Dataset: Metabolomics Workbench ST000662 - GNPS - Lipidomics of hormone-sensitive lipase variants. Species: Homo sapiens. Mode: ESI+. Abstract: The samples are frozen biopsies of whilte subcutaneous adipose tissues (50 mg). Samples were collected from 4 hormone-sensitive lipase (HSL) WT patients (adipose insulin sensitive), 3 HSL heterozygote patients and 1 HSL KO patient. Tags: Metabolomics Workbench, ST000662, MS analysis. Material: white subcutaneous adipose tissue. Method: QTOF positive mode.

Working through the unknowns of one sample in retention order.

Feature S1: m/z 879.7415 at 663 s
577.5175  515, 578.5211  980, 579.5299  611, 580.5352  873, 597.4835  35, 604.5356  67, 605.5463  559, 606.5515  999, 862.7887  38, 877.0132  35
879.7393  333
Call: Best ion formula, uncertain: C55H100NaO6+. The call may need more than this one scan.

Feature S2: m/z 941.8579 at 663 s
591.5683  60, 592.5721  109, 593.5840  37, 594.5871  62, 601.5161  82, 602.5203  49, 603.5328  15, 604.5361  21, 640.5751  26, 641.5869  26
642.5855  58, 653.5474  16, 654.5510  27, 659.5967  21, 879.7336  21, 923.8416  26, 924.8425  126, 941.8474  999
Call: Best ion formula, uncertain: C61H113O6+. Another ion of the same compound would help confirm this.

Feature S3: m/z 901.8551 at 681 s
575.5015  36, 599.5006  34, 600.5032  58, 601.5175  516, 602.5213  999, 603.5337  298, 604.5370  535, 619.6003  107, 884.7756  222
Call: Best ion formula, uncertain: C59H113O5+. Another ion of the same compound would help confirm this.

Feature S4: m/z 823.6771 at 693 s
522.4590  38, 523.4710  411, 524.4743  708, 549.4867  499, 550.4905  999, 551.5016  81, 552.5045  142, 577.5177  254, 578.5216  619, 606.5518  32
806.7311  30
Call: Best ion formula, uncertain: C51H92NaO6+.

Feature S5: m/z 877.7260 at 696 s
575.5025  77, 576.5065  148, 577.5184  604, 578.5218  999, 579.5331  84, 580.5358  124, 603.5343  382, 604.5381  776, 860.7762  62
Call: Best ion formula, uncertain: C55H98NaO6+.

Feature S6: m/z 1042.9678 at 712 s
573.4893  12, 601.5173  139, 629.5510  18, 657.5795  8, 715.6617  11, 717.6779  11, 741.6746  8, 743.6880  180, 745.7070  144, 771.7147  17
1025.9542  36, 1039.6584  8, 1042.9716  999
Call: Best ion formula, uncertain: C67H128NO6+.
Peaks:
  m/z 601.5173 C39H69O4+
  m/z 629.5510 C41H73O4+
  m/z 657.5795 C43H77O4+
  m/z 715.6617 C47H87O4+
  m/z 717.6779 C47H89O4+
  m/z 741.6746 C49H89O4+
  m/z 743.6880 C49H91O4+
  m/z 745.7070 C49H93O4+
  m/z 1025.9542 C67H125O6+ (NH3 lost)
  m/z 1042.9716 precursor

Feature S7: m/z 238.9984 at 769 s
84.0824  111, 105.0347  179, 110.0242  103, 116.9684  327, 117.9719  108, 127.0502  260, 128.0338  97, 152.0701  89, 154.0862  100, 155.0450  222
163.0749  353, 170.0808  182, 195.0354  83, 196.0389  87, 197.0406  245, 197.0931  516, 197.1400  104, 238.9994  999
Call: Low-mass fragments fit 110.0242 C5H4NO2+.

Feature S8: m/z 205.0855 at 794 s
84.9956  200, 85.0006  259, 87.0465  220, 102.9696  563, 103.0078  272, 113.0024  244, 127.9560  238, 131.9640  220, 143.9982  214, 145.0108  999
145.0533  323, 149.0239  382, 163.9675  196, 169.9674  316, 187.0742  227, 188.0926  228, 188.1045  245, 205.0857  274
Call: Best ion formula, uncertain: C12H13O3+. The call may need more than this one scan. Much of the strong signal is not assigned to this ion.

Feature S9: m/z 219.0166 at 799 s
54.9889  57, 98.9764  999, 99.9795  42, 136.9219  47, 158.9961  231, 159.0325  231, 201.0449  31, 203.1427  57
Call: Reads as metal adduct ion. Estimated probability 0.66.
